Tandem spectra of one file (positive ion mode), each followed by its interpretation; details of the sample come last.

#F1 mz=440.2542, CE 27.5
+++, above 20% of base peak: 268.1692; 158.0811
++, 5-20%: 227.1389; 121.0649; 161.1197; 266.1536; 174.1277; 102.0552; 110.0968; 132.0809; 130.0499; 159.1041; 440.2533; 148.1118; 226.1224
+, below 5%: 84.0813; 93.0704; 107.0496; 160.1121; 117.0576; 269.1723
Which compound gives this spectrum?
Ion C25H34N3O4+, likely [M+H]+ of C25H33N3O4; structure open.

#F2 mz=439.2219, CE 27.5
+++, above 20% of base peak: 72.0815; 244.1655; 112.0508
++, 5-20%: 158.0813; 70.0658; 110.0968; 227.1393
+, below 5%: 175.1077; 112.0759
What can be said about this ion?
Low-mass fragments fit 158.0813 C7H12NO3+, 112.0508 C4H6N3O+, 110.0968 C7H12N+, 72.0815 C4H10N+, 70.0658 C4H8N+. Candidate ion formulas, none certain: C17H35N4O7S+ (score 0.11, explains 92%).

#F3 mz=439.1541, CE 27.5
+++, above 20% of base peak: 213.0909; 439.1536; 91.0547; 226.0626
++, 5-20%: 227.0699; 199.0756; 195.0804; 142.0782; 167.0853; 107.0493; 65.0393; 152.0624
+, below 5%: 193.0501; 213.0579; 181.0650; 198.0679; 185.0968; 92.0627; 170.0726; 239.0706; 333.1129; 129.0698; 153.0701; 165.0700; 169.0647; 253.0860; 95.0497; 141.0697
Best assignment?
Tentative composition C28H23O5+. Confidence 0.66.
Peak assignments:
- 65.0393 C5H5+
- 91.0547 C7H7+
- 107.0493 C7H7O+
- 167.0853 C13H11+
- 193.0501 C10H9O4+
- 195.0804 C14H11O+
- 199.0756 C13H11O2+
- 213.0909 C14H13O2+
- 226.0626 C14H10O3+•
- 227.0699 C14H11O3+
- 439.1536 C28H23O5+ precursor

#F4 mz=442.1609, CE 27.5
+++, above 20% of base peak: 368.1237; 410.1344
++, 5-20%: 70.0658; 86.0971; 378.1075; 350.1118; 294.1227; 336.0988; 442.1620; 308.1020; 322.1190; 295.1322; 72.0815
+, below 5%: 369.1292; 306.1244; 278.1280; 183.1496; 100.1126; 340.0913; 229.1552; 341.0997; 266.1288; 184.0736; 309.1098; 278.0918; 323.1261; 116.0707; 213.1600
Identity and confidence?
Low-mass fragments fit 86.0971 C5H12N+, 70.0658 C4H8N+. Possible markers: 70.0658 (proline immonium).

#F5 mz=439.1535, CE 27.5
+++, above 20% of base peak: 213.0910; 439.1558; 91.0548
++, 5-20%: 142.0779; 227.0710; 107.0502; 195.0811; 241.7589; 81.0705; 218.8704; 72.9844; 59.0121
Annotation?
Tentative composition C28H23O5+. Confidence 0.66.
Peak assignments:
- 59.0121 C2H3O2+
- 81.0705 C6H9+
- 91.0548 C7H7+
- 107.0502 C7H7O+
- 142.0779 C11H10+•
- 195.0811 C14H11O+
- 213.0910 C14H13O2+
- 227.0710 C14H11O3+
- 439.1558 C28H23O5+ precursor

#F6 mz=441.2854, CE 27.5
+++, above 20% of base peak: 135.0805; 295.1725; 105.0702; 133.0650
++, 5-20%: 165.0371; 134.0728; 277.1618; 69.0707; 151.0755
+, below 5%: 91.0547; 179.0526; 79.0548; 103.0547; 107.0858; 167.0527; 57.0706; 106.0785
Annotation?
Candidate ion formulas, none certain: C25H45O2S2+ (score 0.58, explains 83%). Top candidate: [M+H]+ of C25H44O2S2. Assuming C25H45O2S2+: assigned ions: 295.1725 C17H27O2S+, 179.0526 C10H11OS+, 165.0371 C9H9OS+, 151.0755 C9H11O2+, 135.0805 C9H11O+, 133.0650 C9H9O+, 105.0702 C8H9+, 91.0547 C7H7+, 79.0548 C6H7+, 69.0707 C5H9+.

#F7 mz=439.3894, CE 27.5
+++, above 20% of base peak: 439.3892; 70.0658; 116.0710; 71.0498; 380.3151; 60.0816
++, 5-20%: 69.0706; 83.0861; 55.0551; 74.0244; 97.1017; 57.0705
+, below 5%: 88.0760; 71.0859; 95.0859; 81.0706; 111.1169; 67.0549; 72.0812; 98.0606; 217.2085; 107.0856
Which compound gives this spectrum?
Candidate ion formulas, none certain: C26H51N2O3+ (score 0.56, explains 73%). Top candidate: [M+H]+ of C26H50N2O3. Assuming C26H51N2O3+: fragments: 116.0710 C5H10NO2+, 97.1017 C7H13+, 95.0859 C7H11+, 88.0760 C4H10NO+, 83.0861 C6H11+, 74.0244 C2H4NO2+, 71.0859 C5H11+, 71.0498 C4H7O+, 70.0658 C4H8N+, 69.0706 C5H9+, 60.0816 C3H10N+, 57.0705 C4H9+, 55.0551 C4H7+.

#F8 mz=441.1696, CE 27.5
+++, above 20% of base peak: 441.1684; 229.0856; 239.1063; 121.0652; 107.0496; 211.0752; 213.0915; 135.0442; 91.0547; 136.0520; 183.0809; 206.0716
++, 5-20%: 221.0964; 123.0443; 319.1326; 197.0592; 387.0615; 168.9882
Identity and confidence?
Tentative composition C28H25O5+. Confidence 0.84.
Structure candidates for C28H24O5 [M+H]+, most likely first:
- Oc1ccc2cc1Oc1ccc(cc1)CCc1ccc(O)c(c1)Oc1ccc(cc1O)CC2: 0.16
- Oc1ccc2cc1Oc1ccc(cc1)CCc1ccc(c(O)c1O)Oc1cccc(c1)CC2: 0.05
- Oc1ccc2cc1Oc1ccc(cc1)CCc1cccc(O)c1Oc1ccc(cc1O)CC2: 0.04
- Oc1cc2ccc1-c1c(O)cccc1CCc1ccc(cc1)Oc1cc(cc(O)c1O)CC2: 0.03
- none of these: 0.72
Peak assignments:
- 91.0547 C7H7+
- 107.0496 C7H7O+
- 121.0652 C8H9O+
- 123.0443 C7H7O2+
- 135.0442 C8H7O2+
- 136.0520 C8H8O2+•
- 183.0809 C13H11O+
- 211.0752 C14H11O2+
- 213.0915 C14H13O2+
- 221.0964 C16H13O+
- 229.0856 C14H13O3+
- 239.1063 C16H15O2+
- 441.1684 C28H25O5+ precursor

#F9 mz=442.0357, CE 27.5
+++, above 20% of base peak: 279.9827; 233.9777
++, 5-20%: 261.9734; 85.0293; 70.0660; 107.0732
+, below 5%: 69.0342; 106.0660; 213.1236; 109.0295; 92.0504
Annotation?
Losses from the precursor: C6H10O5 to 279.9827, C6H12O6 to 261.9734.

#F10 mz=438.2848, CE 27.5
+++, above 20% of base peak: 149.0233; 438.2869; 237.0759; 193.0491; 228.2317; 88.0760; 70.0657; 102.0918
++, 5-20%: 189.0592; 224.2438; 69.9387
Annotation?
Tentative composition C24H40NO6+. Confidence 0.60.
Peak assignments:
- 70.0657 C4H8N+
- 88.0760 C4H10NO+
- 102.0918 C5H12NO+
- 149.0233 C8H5O3+
- 193.0491 C10H9O4+
- 237.0759 C12H13O5+
- 438.2869 C24H40NO6+ precursor

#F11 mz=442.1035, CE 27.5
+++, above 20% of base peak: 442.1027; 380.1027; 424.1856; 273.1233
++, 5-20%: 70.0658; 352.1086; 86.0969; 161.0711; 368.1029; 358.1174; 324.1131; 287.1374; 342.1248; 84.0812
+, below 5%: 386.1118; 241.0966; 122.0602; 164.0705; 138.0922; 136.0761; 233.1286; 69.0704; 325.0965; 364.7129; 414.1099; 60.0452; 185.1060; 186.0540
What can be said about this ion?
Tentative composition C24H16N3O6+.

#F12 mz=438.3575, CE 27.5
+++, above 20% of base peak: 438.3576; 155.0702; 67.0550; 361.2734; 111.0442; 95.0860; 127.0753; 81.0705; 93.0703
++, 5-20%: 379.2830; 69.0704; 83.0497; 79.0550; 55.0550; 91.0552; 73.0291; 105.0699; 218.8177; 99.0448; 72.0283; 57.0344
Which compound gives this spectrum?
Tentative composition C26H48NO4+. Confidence 0.79.
Peak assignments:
- 55.0550 C4H7+
- 57.0344 C3H5O+
- 67.0550 C5H7+
- 69.0704 C5H9+
- 73.0291 C3H5O2+
- 79.0550 C6H7+
- 81.0705 C6H9+
- 83.0497 C5H7O+
- 91.0552 C7H7+
- 93.0703 C7H9+
- 95.0860 C7H11+
- 99.0448 C5H7O2+
- 105.0699 C8H9+
- 111.0442 C6H7O2+
- 127.0753 C7H11O2+
- 155.0702 C8H11O3+
- 438.3576 C26H48NO4+ precursor

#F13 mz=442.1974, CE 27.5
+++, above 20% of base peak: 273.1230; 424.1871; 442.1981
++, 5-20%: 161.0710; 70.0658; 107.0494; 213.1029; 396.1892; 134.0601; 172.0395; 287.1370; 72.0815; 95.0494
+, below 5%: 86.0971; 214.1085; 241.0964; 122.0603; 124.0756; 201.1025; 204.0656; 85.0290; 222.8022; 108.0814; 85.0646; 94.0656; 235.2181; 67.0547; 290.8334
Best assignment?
Ion C23H28N3O6+, likely [M+H]+ of C23H27N3O6; structure open.

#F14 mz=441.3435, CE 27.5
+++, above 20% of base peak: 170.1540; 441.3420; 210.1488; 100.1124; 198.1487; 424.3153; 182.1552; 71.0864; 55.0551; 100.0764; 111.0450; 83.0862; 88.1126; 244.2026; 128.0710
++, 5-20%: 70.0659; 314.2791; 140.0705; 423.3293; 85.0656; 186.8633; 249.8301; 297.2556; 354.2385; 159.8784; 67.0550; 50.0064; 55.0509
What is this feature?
Candidate ion formulas, none certain: C23H45N4O4+ (score 0.96, explains 56%). Top candidate: [M+H]+ of C23H44N4O4. Assuming C23H45N4O4+: fragment formulas: 244.2026 C12H26N3O2+, 210.1488 C12H20NO2+, 198.1487 C11H20NO2+, 182.1552 C11H20NO+, 170.1540 C10H20NO+, 140.0705 C7H10NO2+, 128.0710 C6H10NO2+, 111.0450 C6H7O2+, 100.1124 C6H14N+, 100.0764 C5H10NO+, 88.1126 C5H14N+, 85.0656 C5H9O+, 83.0862 C6H11+, 71.0864 C5H11+, 70.0659 C4H8N+, 67.0550 C5H7+, 55.0551 C4H7+.

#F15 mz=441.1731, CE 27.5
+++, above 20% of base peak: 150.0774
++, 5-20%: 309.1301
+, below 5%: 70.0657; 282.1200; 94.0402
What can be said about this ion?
Low-mass fragments fit 150.0774 C6H8N5+. Candidate ion formulas, none certain: C17H25N6O8+ (score 0.25, explains 96%).

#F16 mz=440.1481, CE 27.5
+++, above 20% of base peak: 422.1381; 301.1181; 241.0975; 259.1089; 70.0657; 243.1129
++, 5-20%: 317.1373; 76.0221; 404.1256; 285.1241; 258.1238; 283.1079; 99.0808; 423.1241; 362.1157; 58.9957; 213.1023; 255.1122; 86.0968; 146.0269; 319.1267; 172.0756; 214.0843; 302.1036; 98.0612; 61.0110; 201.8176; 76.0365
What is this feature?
Ion C19H26N3O7S+, likely [M+H]+ of C19H25N3O7S; structure open. Confidence 0.78.
Peak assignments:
- 58.9957 C2H3S+
- 61.0110 C2H5S+
- 70.0657 C4H8N+
- 76.0221 C2H6NS+
- 86.0968 C5H12N+
- 98.0612 C5H8NO+
- 99.0808 C6H11O+
- 146.0269 C5H8NO2S+
- 172.0756 C11H10NO+
- 213.1023 C13H13N2O+
- 241.0975 C14H13N2O2+
- 243.1129 C14H15N2O2+
- 258.1238 C14H16N3O2+
- 259.1089 C14H15N2O3+
- 283.1079 C16H15N2O3+
- 285.1241 C16H17N2O3+
- 302.1036 C16H16NO5+
- 317.1373 C16H19N3O4+•
- 362.1157 C14H22N2O7S+•
- 422.1381 C19H24N3O6S+ loss of H2O
- 423.1241 C19H23N2O7S+ loss of NH3

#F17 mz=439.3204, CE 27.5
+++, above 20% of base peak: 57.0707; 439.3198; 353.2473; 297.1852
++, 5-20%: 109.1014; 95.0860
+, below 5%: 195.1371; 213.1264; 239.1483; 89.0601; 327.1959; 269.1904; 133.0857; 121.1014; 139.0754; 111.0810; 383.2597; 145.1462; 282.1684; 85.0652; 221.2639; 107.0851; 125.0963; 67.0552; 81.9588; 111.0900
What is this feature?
Ion C29H43O3+, likely [M+H]+ of C29H42O3; structure open. Confidence 0.75.
Peak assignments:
- 57.0707 C4H9+
- 95.0860 C7H11+
- 109.1014 C8H13+
- 269.1904 C19H25O+
- 297.1852 C20H25O2+
- 327.1959 C21H27O3+
- 353.2473 C24H33O2+ loss of C5H10O
- 439.3198 C29H43O3+ precursor

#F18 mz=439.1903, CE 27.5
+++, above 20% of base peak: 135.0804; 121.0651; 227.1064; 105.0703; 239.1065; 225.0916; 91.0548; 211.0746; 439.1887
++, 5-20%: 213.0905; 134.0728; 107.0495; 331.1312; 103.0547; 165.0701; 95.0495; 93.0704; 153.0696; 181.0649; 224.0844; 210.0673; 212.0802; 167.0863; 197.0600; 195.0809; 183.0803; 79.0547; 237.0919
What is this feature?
Tentative composition C29H27O4+. Confidence 0.81.
Peak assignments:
- 79.0547 C6H7+
- 91.0548 C7H7+
- 93.0704 C7H9+
- 95.0495 C6H7O+
- 103.0547 C8H7+
- 105.0703 C8H9+
- 107.0495 C7H7O+
- 121.0651 C8H9O+
- 134.0728 C9H10O+•
- 135.0804 C9H11O+
- 153.0696 C12H9+
- 165.0701 C13H9+
- 167.0863 C13H11+
- 181.0649 C13H9O+
- 183.0803 C13H11O+
- 195.0809 C14H11O+
- 197.0600 C13H9O2+
- 225.0916 C15H13O2+
- 227.1064 C15H15O2+
- 237.0919 C16H13O2+
- 239.1065 C16H15O2+
- 439.1887 C29H27O4+ precursor

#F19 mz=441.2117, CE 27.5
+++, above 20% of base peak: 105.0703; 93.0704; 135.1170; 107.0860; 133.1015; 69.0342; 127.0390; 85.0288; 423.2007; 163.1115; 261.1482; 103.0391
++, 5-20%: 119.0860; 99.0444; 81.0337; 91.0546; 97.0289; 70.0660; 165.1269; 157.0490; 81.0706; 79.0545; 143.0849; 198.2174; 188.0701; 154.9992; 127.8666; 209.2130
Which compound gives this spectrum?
Losses from the precursor: C6H12O6 to 261.1482. Low-mass fragments fit 135.1170 C10H15+, 133.1015 C10H13+, 127.0390 C6H7O3+, 119.0860 C9H11+, 107.0860 C8H11+, 105.0703 C8H9+, 103.0391 C4H7O3+, 99.0444 C5H7O2+, 97.0289 C5H5O2+, 93.0704 C7H9+, 91.0546 C7H7+, 85.0288 C4H5O2+, 81.0706 C6H9+, 81.0337 C5H5O+, 79.0545 C6H7+. Possible markers: 91.0546 (benzyl or tropylium).

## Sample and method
Study organism: Marchantia polymorpha
MS platform: Q Exactive
Project: Reference metabolome of Marchantia polymorpha, several tissues, redundant spectra removed
